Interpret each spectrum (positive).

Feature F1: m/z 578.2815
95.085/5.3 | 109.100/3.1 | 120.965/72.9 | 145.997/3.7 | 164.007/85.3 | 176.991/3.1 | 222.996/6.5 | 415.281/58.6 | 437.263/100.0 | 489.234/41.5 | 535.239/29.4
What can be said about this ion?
Ion formula probably C28H46NNaO8P+. RT 1003 s.
Peaks:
  95.085 = C7H11+
  164.007 = C2H8NNaO4P+
  222.996 = C4H9NaO7P+
  415.281 = C26H39O4+ (C2H7NNaO4P lost)
  437.263 = C26H38NaO4+ (C2H8NO4P lost)
  489.234 = C25H39NaO6P+ (C3H7NO2 lost)
  535.239 = C26H41NaO8P+ (C2H5N lost)

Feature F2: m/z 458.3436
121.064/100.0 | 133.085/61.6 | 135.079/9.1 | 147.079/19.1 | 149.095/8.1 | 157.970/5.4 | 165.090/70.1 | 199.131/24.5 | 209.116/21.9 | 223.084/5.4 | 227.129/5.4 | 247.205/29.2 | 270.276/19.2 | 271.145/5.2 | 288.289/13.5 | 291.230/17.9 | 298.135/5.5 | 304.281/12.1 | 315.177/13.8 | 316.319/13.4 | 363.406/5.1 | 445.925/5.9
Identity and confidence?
Tentatively CCCCCCC(C)(C)c1ccc(OCCOCCOCCOCCOCCO)cc1 or a related isomer (C25H44O6, [M+NH4]+). Likely class: Benzene and substituted derivatives. Estimated probability 0.52. RT 1008 s.
Possible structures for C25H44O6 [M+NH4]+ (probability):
  0.31 CCCCCCC(C)(C)c1ccc(OCCOCCOCCOCCOCCO)cc1
  0.11 CCCCCCCCCc1ccc(OCCOCCOCCOCCOCCO)cc1
  0.04 CCCCCC(C)(CC)c1ccc(OCCOCCOCCOCCOCCO)cc1
  0.04 CCC(C)CCC(CC)c1ccc(OCCOCCOCCOCCOCCO)cc1
  0.50 other
Peaks:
  121.064 = C8H9O+
  135.079 = C9H11O+
  147.079 = C10H11O+
  149.095 = C10H13O+
  165.090 = C10H13O2+
  199.131 = C11H19O3+
  209.116 = C12H17O3+
  247.205 = C17H27O+
  270.276 = C17H36NO+ (C8H12O5 lost)
  304.281 = C17H38NO3+ (C8H10O3 lost)
  315.177 = C16H27O6+ (C9H21N lost)
  316.319 = C19H42NO2+ (C6H6O4 lost)

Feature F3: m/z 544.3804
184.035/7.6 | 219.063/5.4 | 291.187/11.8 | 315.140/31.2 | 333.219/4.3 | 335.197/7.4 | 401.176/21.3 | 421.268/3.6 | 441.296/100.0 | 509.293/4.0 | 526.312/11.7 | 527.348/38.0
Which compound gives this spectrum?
Ion formula probably C29H54NO8+. This scan alone may not settle the call. RT 1009 s.

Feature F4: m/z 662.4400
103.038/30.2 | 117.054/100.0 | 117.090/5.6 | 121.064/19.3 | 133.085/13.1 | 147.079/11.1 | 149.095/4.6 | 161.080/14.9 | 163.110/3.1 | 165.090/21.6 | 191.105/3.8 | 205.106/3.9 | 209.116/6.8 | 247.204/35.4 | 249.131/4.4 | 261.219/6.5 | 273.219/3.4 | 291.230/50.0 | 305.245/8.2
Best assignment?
Tentatively CCCCCCCCCc1ccc(OCCOCCOCCOCCOCCOCCOCCOCCOCC(=O)OC)cc1 or a related isomer (C34H60O11, [M+NH4]+). Estimated probability 0.52. RT 1010 s.
Possible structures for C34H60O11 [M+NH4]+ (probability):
  0.41 CCCCCCCCCc1ccc(OCCOCCOCCOCCOCCOCCOCCOCCOCC(=O)OC)cc1
  0.17 CCCCCCCCCc1ccc(OCCOCCOCCOCCOCCOCCOCCOCCOCCC(=O)O)cc1
  0.42 other
Peaks:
  103.038 = C4H7O3+
  117.054 = C5H9O3+
  117.090 = C6H13O2+
  121.064 = C8H9O+
  133.085 = C6H13O3+
  147.079 = C10H11O+
  149.095 = C10H13O+
  161.080 = C7H13O4+
  165.090 = C10H13O2+
  209.116 = C12H17O3+
  247.204 = C17H27O+
  249.131 = C11H21O6+
  261.219 = C18H29O+
  291.230 = C19H31O2+
  305.245 = C20H33O2+

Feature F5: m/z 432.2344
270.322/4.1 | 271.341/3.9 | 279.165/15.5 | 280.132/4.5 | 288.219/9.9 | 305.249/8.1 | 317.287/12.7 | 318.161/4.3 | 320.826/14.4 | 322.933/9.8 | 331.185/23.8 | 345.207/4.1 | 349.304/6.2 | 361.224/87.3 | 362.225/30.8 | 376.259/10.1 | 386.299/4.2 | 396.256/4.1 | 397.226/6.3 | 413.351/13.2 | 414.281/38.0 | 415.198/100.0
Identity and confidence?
Ion formula probably C24H34NO6+. This scan alone may not settle the call. RT 1013 s.

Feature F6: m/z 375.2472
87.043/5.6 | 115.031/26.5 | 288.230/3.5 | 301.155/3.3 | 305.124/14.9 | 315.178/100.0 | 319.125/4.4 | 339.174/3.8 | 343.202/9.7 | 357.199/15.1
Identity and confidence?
Ion formula probably C21H36NaO4+. Another ion of the same compound would help confirm this. Some main peaks are unassigned, so the spectrum may be mixed. RT 1016 s.

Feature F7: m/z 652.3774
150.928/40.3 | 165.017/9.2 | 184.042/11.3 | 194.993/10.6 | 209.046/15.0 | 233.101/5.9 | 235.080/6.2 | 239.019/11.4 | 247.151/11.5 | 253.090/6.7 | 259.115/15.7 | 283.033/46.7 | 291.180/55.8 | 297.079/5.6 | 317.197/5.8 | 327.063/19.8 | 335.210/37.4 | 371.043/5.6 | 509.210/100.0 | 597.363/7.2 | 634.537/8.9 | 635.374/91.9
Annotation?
Formula candidates: C31H59NO11P+, score 0.53. If right, neutral C31H58NO11P, [M+H]+. Under C31H59NO11P+: main product ions: 509.210 C22H38O11P+, 283.033 C12H12O6P+, 259.115 C12H19O6+, 253.090 C9H17O8+, 247.151 C12H23O5+, 235.080 C9H15O7+, 233.101 C10H17O6+, 165.017 C8H5O4+. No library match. RT 1018 s.

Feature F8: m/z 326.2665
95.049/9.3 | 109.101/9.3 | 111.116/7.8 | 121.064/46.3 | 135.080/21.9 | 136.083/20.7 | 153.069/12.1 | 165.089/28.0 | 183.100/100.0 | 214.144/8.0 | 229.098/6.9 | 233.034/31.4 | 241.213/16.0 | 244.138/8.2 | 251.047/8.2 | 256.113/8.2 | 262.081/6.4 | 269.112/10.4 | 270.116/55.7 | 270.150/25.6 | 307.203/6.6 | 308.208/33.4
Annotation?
Ion formula probably C19H36NO3+. Estimated probability 0.57. RT 1019 s.
Possible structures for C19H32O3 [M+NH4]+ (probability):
  0.28 2-[2-(4-nonylphenoxy)ethoxy]ethanol, CCCCCCCCCc1ccc(OCCOCCO)cc1
  0.72 other
Peaks:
  95.049 = C6H7O+
  109.101 = C8H13+
  111.116 = C8H15+
  121.064 = C8H9O+
  135.080 = C9H11O+ (C10H25NO2 lost)
  165.089 = C10H13O2+ (C9H23NO lost)
  183.100 = C10H15O3+ (C9H21N lost)
  241.213 = C15H29O2+ (C4H7NO lost)

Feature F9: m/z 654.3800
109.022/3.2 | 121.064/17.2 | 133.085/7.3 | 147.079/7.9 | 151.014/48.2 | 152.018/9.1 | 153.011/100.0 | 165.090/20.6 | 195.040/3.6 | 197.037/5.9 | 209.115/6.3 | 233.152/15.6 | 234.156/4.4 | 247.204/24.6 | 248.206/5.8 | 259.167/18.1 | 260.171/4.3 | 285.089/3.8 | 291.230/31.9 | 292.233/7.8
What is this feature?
By mass alone: 133.085 C6H13O3+, 121.064 C8H9O+. Formula: undetermined. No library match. RT 1026 s.

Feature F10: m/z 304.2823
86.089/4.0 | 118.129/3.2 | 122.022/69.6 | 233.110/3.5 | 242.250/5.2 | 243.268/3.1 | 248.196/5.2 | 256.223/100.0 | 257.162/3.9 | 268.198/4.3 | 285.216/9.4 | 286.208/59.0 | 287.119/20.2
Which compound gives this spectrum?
The ion is C17H38NO3+. This scan alone may not settle the call. Some main peaks are unassigned, so the spectrum may be mixed. RT 1027 s.

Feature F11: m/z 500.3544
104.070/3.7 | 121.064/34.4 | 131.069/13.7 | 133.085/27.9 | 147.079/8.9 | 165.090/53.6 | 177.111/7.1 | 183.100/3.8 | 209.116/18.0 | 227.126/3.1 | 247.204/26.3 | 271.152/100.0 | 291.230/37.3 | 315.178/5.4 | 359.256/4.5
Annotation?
Tentatively CCCCCCCCCc1ccc(OCCOCCOCCOCCOCCC(=O)OC)cc1 or a related isomer (C27H46O7, [M+NH4]+). Estimated probability 0.52. RT 1030 s.
Possible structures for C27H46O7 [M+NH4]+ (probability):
  0.41 CCCCCCCCCc1ccc(OCCOCCOCCOCCOCCC(=O)OC)cc1
  0.04 CCCCCCCCCc1ccc(OCCOCCOCCOCCOCCCC(=O)O)cc1
  0.55 other
Peaks:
  121.064 = C8H9O+
  131.069 = C6H11O3+
  147.079 = C10H11O+
  165.090 = C10H13O2+
  209.116 = C12H17O3+
  247.204 = C17H27O+
  271.152 = C14H23O5+
  291.230 = C19H31O2+
  315.178 = C16H27O6+ (C11H23NO lost)

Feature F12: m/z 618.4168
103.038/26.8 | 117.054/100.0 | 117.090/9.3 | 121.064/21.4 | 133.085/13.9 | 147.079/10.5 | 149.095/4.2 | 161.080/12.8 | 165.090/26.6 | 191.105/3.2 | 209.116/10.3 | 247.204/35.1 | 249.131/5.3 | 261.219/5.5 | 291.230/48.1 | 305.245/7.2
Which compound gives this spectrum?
Tentatively CCCCCCCCCc1ccc(OCCOCCOCCOCCOCCOCCOCCOCC(=O)OC)cc1 or a related isomer (C32H56O10, [M+NH4]+). Estimated probability 0.52. RT 1035 s.
Possible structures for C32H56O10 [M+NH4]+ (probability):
  0.35 CCCCCCCCCc1ccc(OCCOCCOCCOCCOCCOCCOCCOCC(=O)OC)cc1
  0.23 CCCCCCCCCc1ccc(OCCOCCOCCOCCOCCOCCOCCOCCC(=O)O)cc1
  0.42 other
Peaks:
  103.038 = C4H7O3+
  117.054 = C5H9O3+
  117.090 = C6H13O2+
  121.064 = C8H9O+
  133.085 = C6H13O3+
  147.079 = C10H11O+
  149.095 = C10H13O+
  161.080 = C7H13O4+
  165.090 = C10H13O2+
  209.116 = C12H17O3+
  247.204 = C17H27O+
  249.131 = C11H21O6+
  261.219 = C18H29O+
  291.230 = C19H31O2+
  305.245 = C20H33O2+

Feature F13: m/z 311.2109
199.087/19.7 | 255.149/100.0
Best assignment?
Likely formula C18H31O2P ([M+H]+, ion C18H32O2P+). Estimated probability 0.79. RT 1037 s.
Possible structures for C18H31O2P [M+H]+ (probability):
  0.15 CC(C)(C)c1cc(C(C)(C)C)c(OPO)c(C(C)(C)C)c1 (in silico)
  0.85 other
Peaks:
  199.087 = C10H16O2P+ (C8H16 lost)
  255.149 = C14H24O2P+ (C4H8 lost)

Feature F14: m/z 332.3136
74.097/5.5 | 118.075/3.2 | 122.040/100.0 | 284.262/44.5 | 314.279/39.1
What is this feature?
Ion formula probably C19H42NO3+. This scan alone may not settle the call. RT 1039 s.

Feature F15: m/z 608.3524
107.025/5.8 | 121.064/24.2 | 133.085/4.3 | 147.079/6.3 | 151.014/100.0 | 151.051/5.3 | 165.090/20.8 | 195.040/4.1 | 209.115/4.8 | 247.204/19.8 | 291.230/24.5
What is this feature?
By mass alone: 121.064 C8H9O+. Formula candidates: C29H55NO10P+, score 0.33. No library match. RT 1041 s.

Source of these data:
Organism or sample type: Homo sapiens
MS platform: LTQ Orbitrap Velos
Preparation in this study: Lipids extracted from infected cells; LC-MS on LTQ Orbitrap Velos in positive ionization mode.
This injection: treatment: icSARS-CoV infection; dose: MOI 5; material: cells; strain: 2B4; method: lipidomics, positive ionization, LTQ Orbitrap Velos; time: 24 h post-infection
Study: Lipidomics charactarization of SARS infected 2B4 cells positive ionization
